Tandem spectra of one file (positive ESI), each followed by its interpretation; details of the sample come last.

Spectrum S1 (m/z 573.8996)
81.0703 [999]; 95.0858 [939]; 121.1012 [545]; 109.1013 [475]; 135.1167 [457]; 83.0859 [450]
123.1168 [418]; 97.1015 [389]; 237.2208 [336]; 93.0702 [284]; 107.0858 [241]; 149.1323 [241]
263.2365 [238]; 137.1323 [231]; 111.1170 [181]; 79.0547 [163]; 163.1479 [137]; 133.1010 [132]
By mass alone: 163.1479 C12H19+, 149.1323 C11H17+, 137.1323 C10H17+, 135.1167 C10H15+, 133.1010 C10H13+, 123.1168 C9H15+, 121.1012 C9H13+, 111.1170 C8H15+, 109.1013 C8H13+, 107.0858 C8H11+, 97.1015 C7H13+, 95.0858 C7H11+, 93.0702 C7H9+, 83.0859 C6H11+, 81.0703 C6H9+, 79.0547 C6H7+. No formula scored well. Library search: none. The spectrum may be mixed. RT = 15.6 min Collision energy 25.

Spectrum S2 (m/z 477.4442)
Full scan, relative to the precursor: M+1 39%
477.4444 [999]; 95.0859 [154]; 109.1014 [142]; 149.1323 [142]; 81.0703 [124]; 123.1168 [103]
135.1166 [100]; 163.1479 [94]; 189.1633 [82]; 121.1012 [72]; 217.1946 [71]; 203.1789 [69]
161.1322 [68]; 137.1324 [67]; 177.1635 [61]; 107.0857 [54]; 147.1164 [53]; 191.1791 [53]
By mass alone: 163.1479 C12H19+, 161.1322 C12H17+, 149.1323 C11H17+, 137.1324 C10H17+, 135.1166 C10H15+, 123.1168 C9H15+, 121.1012 C9H13+, 109.1014 C8H13+, 107.0857 C8H11+, 95.0859 C7H11+, 81.0703 C6H9+. No formula scored well. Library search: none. RT = 16.5 min Collision energy 25.

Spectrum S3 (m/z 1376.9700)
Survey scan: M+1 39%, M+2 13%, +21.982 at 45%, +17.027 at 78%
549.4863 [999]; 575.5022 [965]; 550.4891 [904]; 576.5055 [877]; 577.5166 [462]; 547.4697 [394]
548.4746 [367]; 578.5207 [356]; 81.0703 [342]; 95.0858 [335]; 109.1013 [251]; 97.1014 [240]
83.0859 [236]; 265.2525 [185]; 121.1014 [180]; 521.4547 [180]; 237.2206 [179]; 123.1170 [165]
Ion formula probably C75H141O17P2+. What was isolated is the M+1 isotope of that ion. RT = 16.6 min Collision energy 25.

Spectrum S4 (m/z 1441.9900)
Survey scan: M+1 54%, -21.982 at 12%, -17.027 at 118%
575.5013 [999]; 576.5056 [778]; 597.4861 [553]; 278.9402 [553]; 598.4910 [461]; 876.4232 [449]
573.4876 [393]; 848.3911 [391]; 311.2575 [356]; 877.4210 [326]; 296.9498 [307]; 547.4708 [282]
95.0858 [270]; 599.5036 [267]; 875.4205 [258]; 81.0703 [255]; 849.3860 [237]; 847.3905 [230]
Ion formula probably C79H144NO17P2+. What was isolated is the M+1 isotope of that ion. RT = 15.9 min Collision energy 25.

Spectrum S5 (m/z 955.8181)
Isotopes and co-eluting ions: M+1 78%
184.0729 [999] [C5H15NO4P+]; 86.0968 [37]
Likely formula C56H108NO7P ([M+NH4]+, ion C56H112N2O7P+). Confidence 0.86. RT = 16.0 min Collision energy 25.

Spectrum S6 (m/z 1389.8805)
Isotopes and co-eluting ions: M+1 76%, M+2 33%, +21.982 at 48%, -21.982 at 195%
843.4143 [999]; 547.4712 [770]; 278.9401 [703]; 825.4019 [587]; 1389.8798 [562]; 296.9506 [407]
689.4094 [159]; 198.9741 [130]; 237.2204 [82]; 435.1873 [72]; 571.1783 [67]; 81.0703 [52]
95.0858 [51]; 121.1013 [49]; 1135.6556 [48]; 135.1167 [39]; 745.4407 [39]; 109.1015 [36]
By mass alone: 95.0858 C7H11+, 81.0703 C6H9+. No formula scored well. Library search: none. RT = 15.4 min Collision energy 25.

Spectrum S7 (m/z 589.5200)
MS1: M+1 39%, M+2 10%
589.5168 [999] [C38H69O4+ (precursor)]; 95.0858 [231] [C7H11+]; 81.0702 [186] [C6H9+]; 83.0859 [162] [C6H11+]; 121.1011 [147] [C9H13+]; 97.1014 [141] [C7H13+]
135.1166 [132] [C10H15+]; 109.1013 [126] [C8H13+]; 251.2364 [80] [C17H31O+]; 265.2518 [77]; 111.1168 [74] [C8H15+]; 149.1323 [69] [C11H17+]
123.1167 [57] [C9H15+]; 93.0701 [49] [C7H9+]; 107.0857 [41] [C8H11+]; 137.1322 [35] [C10H17+]; 233.2260 [29] [C17H29+]; 163.1479 [29] [C12H19+]
Ion formula probably C38H69O4+. RT = 16.3 min Collision energy 25.

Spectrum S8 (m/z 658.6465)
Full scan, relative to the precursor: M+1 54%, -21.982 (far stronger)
658.6462 [999] [C42H85NNaO2+ (precursor)]; 264.2678 [13]; 89.0599 [11]; 133.0854 [9]; 197.0805 [7]; 292.2993 [6] [C20H38N+]
Likely formula C42H85NO2 ([M+Na]+, ion C42H85NNaO2+). This ion alone may not settle the call. Confidence 0.93. RT = 15.8 min Collision energy 25.

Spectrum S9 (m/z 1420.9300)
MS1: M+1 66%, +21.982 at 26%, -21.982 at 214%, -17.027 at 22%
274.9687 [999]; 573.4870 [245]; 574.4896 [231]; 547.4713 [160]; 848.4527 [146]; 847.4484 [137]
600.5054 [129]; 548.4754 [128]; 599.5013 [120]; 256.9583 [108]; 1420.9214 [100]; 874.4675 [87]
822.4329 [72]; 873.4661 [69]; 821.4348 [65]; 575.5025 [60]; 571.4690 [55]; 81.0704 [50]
By mass alone: 81.0704 C6H9+. No formula scored well. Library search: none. RT = 15.7 min Collision energy 25.

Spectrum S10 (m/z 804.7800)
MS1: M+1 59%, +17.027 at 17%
522.5234 [999] [C34H68NO2+]; 540.5341 [254] [C34H70NO3+]; 284.2943 [200] [C18H38NO+]; 786.7679 [173] [C52H100NO3+ (H2O lost)]; 266.2837 [135] [C18H36N+]; 504.5130 [114] [C34H66NO+]
302.3050 [93] [C18H40NO2+]; 256.2629 [84] [C16H34NO+]; 184.0730 [81]; 548.5397 [48] [C36H70NO2+]; 566.5505 [30]; 804.7921 [20]
Likely formula C52H101NO4 ([M+H]+, ion C52H102NO4+). Class: Sphingolipids. Confidence 0.71. RT = 16.6 min Collision energy 25.

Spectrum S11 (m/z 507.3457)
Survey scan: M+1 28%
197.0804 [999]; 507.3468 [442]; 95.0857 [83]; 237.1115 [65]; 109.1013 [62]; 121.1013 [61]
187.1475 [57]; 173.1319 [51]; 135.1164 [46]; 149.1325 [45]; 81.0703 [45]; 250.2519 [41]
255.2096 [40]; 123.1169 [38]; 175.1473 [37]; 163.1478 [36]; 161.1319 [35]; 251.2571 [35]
By mass alone: 121.1013 C9H13+, 109.1013 C8H13+, 95.0857 C7H11+. No formula scored well. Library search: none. RT = 16.5 min Collision energy 25.

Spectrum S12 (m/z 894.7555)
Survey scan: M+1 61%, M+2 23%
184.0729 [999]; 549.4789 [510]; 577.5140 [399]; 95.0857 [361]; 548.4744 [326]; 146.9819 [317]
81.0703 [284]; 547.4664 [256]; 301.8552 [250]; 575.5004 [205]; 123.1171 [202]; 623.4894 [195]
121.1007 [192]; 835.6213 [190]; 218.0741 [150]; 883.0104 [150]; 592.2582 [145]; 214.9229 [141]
By mass alone: 123.1171 C9H15+, 95.0857 C7H11+, 81.0703 C6H9+. No formula scored well. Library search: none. RT = 16.1 min Collision energy 25.

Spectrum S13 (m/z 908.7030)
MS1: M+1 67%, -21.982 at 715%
908.7092 [999] [C51H100NNaO8P+ (precursor)]; 184.0730 [958]; 146.9816 [862] [C2H5NaO4P+]; 725.6406 [796] [C46H86NaO4+ (C5H14NO4P lost)]; 849.6338 [669] [C48H91NaO8P+ (C3H9N lost)]; 86.0968 [299] [C5H12N+]
703.6595 [282]; 467.2503 [32]; 95.0859 [27]
Ion formula probably C51H100NNaO8P+. This ion alone may not settle the call. Confidence 0.64. RT = 15.3 min Collision energy 25.

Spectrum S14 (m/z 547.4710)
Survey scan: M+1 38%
547.4708 [999] [C35H63O4+ (precursor)]; 237.2207 [182] [C16H29O+]; 81.0702 [166] [C6H9+]; 121.1011 [149] [C9H13+]; 135.1166 [148] [C10H15+]; 95.0858 [148] [C7H11+]
83.0859 [126] [C6H11+]; 97.1014 [119] [C7H13+]; 109.1013 [79] [C8H13+]; 123.1167 [77] [C9H15+]; 219.2100 [60] [C16H27+]; 111.1168 [58] [C8H15+]
137.1323 [56] [C10H17+]; 149.1324 [53] [C11H17+]; 107.0856 [45] [C8H11+]; 93.0702 [39] [C7H9+]; 163.1477 [26] [C12H19+]; 79.0546 [25] [C6H7+]
Ion formula probably C35H63O4+. RT = 16.0 min Collision energy 25.

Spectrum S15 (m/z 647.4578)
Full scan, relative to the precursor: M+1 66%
647.4560 [999] [C42H64O3P+ (precursor)]; 441.2909 [100]; 347.1759 [40]; 81.0703 [29] [C6H9+]; 591.3929 [26]; 95.0857 [22] [C7H11+]
93.0704 [20] [C7H9+]; 91.0545 [18] [C7H7+]; 147.1165 [17] [C11H15+]; 79.0546 [16] [C6H7+]; 385.2260 [14]; 109.1014 [13] [C8H13+]
107.0859 [12] [C8H11+]; 119.0851 [12] [C9H11+]; 133.1012 [12] [C10H13+]; 121.1009 [12] [C9H13+]; 189.1629 [11]; 105.0699 [11] [C8H9+]
Likely formula C42H63O3P ([M+H]+, ion C42H64O3P+). Class: Benzene and substituted derivatives. Confidence 0.87. RT = 16.3 min Collision energy 25.
Candidates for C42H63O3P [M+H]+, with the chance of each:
  Irgafos 168, CC(C)(C)c1ccc(OP(Oc2ccc(C(C)(C)C)cc2C(C)(C)C)Oc2ccc(C(C)(C)C)cc2C(C)(C)C)c(C(C)(C)C)c1: 19%
  tris(3,5-ditert-butylphenyl) phosphite, CC(C)(C)c1cc(OP(Oc2cc(C(C)(C)C)cc(C(C)(C)C)c2)Oc2cc(C(C)(C)C)cc(C(C)(C)C)c2)cc(C(C)(C)C)c1: 3%
  none of these: 78%

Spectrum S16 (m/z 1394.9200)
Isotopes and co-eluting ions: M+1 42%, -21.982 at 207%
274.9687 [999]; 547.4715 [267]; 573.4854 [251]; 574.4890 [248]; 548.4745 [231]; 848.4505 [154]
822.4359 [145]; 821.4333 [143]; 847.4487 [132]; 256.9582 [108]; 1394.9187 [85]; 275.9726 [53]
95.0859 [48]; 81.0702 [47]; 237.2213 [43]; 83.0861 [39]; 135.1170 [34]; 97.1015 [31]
Ion formula probably C75H136NaO17P2+. What was isolated is the M+1 isotope of that ion. RT = 15.7 min Collision energy 25.

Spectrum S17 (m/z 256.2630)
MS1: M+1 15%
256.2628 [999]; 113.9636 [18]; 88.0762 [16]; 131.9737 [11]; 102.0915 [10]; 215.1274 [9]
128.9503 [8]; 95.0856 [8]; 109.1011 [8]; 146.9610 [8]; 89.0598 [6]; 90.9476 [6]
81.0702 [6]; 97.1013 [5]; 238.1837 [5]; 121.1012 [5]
Likely formula C16H33NO ([M+H]+, ion C16H34NO+). RT = 16.3 min Collision energy 25.

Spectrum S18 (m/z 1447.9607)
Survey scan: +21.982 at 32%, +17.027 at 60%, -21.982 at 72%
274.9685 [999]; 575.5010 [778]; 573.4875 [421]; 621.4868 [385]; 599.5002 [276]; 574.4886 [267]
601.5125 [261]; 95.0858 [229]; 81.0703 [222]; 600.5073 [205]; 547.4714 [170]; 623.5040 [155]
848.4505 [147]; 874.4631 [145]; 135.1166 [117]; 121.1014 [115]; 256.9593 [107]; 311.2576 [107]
Ion formula probably C81H141O17P2+. This ion alone may not settle the call. Much of the strong signal is not assigned to this ion. RT = 15.7 min Collision energy 25.

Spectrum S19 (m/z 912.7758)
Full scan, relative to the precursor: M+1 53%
184.0728 [999] [C5H15NO4P+]; 86.0968 [37]
Likely formula C54H106NO7P ([M+H]+, ion C54H107NO7P+). Confidence 0.86. RT = 16.1 min Collision energy 25.

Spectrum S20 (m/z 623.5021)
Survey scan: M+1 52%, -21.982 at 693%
623.5015 [999] [C41H67O4+ (precursor)]; 337.2729 [659]; 81.0703 [404] [C6H9+]; 95.0858 [385] [C7H11+]; 91.0545 [247] [C7H7+]; 93.0702 [229] [C7H9+]
119.0855 [220] [C9H11+]; 109.1012 [193] [C8H13+]; 121.1011 [187] [C9H13+]; 133.1010 [184] [C10H13+]; 105.0699 [170] [C8H9+]; 79.0546 [170] [C6H7+]
107.0857 [152] [C8H11+]; 123.1168 [131] [C9H15+]; 203.1794 [129] [C15H23+]; 83.0860 [114] [C6H11+]; 135.1166 [109] [C10H15+]; 131.0854 [97] [C10H11+]
Ion formula C41H67O4+; adduct and structure open. Class: Glycerolipids. Confidence 0.93. RT = 16.0 min Collision energy 25.

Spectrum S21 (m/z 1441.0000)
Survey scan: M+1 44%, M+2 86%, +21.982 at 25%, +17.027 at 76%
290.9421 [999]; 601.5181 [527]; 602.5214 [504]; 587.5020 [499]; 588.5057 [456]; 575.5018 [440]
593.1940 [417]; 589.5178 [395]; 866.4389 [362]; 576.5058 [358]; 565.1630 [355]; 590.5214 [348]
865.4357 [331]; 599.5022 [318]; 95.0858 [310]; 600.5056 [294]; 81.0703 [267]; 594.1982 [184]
By mass alone: 95.0858 C7H11+, 81.0703 C6H9+. No formula scored well. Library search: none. RT = 16.3 min Collision energy 25.

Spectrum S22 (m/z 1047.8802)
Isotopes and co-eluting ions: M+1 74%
184.0729 [999] [C5H15NO4P+]; 86.0968 [43] [C5H12N+]
Likely the lipid SM 58:5;O3 (C63H119N2O7P, [M+H]+). Confidence 0.72. RT = 16.3 min Collision energy 25.

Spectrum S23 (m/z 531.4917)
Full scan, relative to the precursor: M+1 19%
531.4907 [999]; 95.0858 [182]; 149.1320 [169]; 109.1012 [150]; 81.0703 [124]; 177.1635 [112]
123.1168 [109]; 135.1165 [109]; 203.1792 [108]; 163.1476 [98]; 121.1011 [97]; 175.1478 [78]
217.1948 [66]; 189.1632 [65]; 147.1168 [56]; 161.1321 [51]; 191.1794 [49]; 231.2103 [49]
By mass alone: 161.1321 C12H17+, 147.1168 C11H15+, 135.1165 C10H15+, 123.1168 C9H15+, 121.1011 C9H13+, 109.1012 C8H13+, 95.0858 C7H11+, 81.0703 C6H9+. No formula scored well. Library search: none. RT = 16.4 min Collision energy 25.

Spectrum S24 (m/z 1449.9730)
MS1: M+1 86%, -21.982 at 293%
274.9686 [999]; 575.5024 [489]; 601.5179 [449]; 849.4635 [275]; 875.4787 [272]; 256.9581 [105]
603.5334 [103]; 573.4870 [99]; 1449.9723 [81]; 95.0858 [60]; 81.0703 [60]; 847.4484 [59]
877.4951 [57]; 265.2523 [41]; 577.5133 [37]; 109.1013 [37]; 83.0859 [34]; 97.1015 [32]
Ion formula probably C79H144NaO17P2+. Much of the strong signal is not assigned to this ion. RT = 16.6 min Collision energy 25.

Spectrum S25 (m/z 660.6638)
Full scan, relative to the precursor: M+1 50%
292.2991 [999]; 264.2680 [847] [C18H34N+]; 660.6639 [201] [C44H86NO2+ (precursor)]; 310.3099 [152] [C20H40NO+]; 282.2787 [139] [C18H36NO+]; 280.2994 [99] [C19H38N+]
252.2682 [94] [C17H34N+]; 642.6532 [75] [C44H84NO+ (H2O lost)]; 630.6517 [29]; 368.3881 [22]
Ion formula C44H86NO2+; adduct and structure open. Class: Sphingolipids. Confidence 1.00. RT = 15.9 min Collision energy 25.

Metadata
Species: Homo sapiens
Instrument: ABI Sciex 6600 TripleTOF
Study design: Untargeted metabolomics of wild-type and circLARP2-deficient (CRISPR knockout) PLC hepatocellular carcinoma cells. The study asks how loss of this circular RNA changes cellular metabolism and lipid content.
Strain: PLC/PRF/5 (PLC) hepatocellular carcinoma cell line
Material: Cultured cells
Genotype: circLARP2 knockout
This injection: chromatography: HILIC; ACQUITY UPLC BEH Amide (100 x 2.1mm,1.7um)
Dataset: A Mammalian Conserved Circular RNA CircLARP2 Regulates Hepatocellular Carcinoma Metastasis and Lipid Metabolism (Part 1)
